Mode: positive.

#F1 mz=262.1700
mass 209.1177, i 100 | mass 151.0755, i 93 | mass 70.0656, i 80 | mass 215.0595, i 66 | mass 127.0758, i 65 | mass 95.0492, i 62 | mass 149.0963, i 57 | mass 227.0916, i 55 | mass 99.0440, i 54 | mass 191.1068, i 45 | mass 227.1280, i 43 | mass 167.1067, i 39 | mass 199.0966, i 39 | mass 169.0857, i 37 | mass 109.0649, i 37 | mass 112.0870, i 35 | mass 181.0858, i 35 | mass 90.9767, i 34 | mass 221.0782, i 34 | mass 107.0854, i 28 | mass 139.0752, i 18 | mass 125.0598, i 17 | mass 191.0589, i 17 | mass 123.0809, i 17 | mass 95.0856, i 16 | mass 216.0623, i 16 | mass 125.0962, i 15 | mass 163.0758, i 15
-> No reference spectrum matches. Formula: undetermined. Low-mass fragments fit 95.0856 C7H11+, 70.0656 C4H8N+. Commonly read as 70.0656 (proline immonium), though other structures fit. RT = 67 s

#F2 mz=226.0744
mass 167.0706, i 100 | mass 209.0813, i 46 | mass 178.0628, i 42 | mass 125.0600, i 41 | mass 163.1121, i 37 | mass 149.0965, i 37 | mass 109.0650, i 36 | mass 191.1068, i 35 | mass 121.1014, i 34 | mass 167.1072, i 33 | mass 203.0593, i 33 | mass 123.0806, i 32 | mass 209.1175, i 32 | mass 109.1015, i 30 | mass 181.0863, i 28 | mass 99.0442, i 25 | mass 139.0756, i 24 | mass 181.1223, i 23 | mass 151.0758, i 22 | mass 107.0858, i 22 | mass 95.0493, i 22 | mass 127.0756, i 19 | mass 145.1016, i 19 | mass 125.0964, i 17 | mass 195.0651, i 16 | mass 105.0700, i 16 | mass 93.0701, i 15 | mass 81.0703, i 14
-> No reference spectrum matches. Formula: undetermined. Low-mass fragments fit 109.1015 C8H13+, 107.0858 C8H11+, 105.0700 C8H9+. RT = 105 s

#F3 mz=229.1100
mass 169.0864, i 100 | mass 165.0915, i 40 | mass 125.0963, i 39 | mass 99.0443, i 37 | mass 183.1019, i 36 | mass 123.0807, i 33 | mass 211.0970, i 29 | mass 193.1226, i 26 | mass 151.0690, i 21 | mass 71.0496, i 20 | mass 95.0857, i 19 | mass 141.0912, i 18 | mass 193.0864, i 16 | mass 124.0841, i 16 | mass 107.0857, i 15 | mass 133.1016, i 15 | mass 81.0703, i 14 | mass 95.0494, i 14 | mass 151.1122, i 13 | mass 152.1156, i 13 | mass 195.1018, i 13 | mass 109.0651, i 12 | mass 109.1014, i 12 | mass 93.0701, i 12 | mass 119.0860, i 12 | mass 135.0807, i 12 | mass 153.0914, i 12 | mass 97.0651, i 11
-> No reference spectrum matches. Formula: undetermined. Low-mass fragments fit 107.0857 C8H11+, 95.0857 C7H11+, 71.0496 C4H7O+. RT = 138 s

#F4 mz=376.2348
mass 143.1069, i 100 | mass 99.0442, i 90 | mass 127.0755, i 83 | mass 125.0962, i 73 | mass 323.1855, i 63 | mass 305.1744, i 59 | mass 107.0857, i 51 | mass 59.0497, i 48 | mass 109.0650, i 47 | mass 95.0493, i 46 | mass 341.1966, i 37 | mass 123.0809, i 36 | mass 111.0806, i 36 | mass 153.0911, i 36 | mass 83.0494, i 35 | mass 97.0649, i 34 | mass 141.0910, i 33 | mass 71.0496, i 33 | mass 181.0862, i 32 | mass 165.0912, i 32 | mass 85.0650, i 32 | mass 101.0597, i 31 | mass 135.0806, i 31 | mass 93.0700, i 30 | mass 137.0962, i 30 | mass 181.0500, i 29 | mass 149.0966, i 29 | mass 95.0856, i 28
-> Best ion formula, uncertain: C18H34NO7+. This ion alone may not settle the call. (p = 0.50). RT = 164 s

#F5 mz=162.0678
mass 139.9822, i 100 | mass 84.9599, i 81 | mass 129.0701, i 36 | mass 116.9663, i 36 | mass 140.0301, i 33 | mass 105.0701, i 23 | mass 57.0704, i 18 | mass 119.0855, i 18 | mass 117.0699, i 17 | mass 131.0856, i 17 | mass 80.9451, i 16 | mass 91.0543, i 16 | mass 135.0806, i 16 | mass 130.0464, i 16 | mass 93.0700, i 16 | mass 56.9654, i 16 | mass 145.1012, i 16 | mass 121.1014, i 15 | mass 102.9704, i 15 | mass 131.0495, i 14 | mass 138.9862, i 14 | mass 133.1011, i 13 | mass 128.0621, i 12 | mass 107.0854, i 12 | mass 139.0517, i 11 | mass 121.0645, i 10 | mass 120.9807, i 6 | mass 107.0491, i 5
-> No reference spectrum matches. Formula: undetermined. Low-mass fragments fit 129.0701 C10H9+, 105.0701 C8H9+, 57.0704 C4H9+. RT = 193 s

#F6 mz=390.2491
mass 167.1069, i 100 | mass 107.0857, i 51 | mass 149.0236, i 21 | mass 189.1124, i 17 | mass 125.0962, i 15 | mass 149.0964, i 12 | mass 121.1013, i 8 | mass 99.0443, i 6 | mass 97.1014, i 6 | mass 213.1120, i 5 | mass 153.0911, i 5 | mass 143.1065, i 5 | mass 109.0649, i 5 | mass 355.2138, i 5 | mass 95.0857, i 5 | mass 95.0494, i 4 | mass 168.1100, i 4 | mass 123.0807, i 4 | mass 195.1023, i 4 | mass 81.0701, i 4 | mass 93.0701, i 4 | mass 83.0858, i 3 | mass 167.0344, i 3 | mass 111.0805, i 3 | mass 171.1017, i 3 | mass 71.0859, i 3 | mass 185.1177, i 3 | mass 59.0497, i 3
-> Ion C19H36NO7+, likely [M+NH4]+ of C19H32O7; structure open. (p = 0.88). RT = 225 s

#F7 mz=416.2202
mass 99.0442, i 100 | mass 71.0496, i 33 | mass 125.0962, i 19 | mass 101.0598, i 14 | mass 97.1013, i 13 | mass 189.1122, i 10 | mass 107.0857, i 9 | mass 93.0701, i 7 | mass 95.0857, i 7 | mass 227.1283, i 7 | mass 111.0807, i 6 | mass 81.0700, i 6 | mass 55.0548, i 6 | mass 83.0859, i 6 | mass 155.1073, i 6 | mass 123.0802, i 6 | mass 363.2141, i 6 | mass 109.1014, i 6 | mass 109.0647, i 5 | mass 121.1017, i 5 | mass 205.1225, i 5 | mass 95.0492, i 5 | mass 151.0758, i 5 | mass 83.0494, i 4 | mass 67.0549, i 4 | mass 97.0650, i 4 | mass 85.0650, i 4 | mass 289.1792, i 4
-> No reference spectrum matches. Candidate ion formulas, none certain: C20H35NO6P+ 0.34. Low-mass fragments fit 107.0857 C8H11+, 97.1013 C7H13+, 71.0496 C4H7O+. RT = 245 s

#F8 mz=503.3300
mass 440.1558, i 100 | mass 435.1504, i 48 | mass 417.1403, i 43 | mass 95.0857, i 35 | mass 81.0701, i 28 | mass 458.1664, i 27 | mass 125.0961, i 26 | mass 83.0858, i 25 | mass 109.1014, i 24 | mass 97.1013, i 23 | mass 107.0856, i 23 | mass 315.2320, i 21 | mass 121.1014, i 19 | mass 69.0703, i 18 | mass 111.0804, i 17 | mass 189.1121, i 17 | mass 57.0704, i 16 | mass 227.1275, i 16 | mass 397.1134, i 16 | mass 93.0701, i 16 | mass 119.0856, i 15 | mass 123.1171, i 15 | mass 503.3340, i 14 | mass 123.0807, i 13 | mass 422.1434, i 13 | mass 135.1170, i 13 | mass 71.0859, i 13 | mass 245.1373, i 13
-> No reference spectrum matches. Formula: undetermined. Low-mass fragments fit 95.0857 C7H11+, 83.0858 C6H11+, 81.0701 C6H9+. RT = 309 s

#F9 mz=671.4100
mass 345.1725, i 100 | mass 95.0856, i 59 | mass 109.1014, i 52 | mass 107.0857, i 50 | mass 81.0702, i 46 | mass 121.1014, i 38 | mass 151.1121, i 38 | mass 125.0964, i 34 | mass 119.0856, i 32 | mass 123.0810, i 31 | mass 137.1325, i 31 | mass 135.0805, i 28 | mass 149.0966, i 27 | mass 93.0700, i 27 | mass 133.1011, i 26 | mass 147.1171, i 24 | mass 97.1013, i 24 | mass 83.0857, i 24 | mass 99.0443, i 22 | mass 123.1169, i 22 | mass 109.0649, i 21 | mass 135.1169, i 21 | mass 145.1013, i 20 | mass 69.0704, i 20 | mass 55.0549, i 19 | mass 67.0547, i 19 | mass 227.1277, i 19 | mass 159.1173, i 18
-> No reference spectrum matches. Formula: undetermined. Low-mass fragments fit 109.1014 C8H13+, 107.0857 C8H11+, 95.0856 C7H11+. RT = 312 s

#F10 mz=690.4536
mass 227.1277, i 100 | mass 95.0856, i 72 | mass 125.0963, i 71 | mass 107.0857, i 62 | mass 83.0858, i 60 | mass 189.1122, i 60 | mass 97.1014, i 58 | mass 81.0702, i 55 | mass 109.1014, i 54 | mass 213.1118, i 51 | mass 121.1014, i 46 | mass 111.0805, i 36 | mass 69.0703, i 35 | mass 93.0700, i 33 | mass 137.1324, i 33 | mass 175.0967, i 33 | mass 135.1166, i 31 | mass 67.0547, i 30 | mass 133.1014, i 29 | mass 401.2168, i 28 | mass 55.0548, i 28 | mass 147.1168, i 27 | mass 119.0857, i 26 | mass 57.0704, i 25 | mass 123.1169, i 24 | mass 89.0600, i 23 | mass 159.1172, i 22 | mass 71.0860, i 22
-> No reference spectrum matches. Candidate ion formulas, none certain: C39H64NO9+ 0.11. Low-mass fragments fit 107.0857 C8H11+, 95.0856 C7H11+, 83.0858 C6H11+. RT = 327 s

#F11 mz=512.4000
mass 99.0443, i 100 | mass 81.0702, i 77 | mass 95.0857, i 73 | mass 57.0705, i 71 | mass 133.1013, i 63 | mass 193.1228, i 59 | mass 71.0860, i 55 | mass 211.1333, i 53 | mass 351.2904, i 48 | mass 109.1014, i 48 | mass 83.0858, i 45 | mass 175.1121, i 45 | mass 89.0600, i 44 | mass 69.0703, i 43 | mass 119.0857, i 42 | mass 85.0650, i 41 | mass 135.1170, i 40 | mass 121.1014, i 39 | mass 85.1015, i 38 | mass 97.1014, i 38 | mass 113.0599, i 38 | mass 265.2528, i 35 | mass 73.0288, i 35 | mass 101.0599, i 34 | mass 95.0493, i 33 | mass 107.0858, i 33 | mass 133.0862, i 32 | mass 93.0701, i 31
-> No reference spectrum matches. Formula: undetermined. Low-mass fragments fit 95.0857 C7H11+, 81.0702 C6H9+, 57.0705 C4H9+. RT = 339 s

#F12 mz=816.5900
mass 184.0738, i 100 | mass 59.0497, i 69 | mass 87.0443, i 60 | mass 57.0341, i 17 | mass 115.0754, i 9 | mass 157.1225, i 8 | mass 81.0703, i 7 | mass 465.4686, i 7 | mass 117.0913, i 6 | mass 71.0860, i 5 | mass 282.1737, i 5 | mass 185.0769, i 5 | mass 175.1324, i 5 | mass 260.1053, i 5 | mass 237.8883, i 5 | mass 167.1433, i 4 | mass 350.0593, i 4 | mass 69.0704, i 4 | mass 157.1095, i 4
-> Best ion formula, uncertain: C46H84NNaO7P+. Class: Glycerophospholipids. This ion alone may not settle the call. (p = 0.84). RT = 411 s

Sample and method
Species: Homo sapiens
Acquired on: Q Exactive
Study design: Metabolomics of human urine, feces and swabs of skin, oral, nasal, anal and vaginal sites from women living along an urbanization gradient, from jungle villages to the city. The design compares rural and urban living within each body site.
This injection: clinical group: healthy; material: arm skin; extract: ethanol-water (9:1); method: C18 positive ESI, Q Exactive
Study: Amerindians UrbanizationGradient
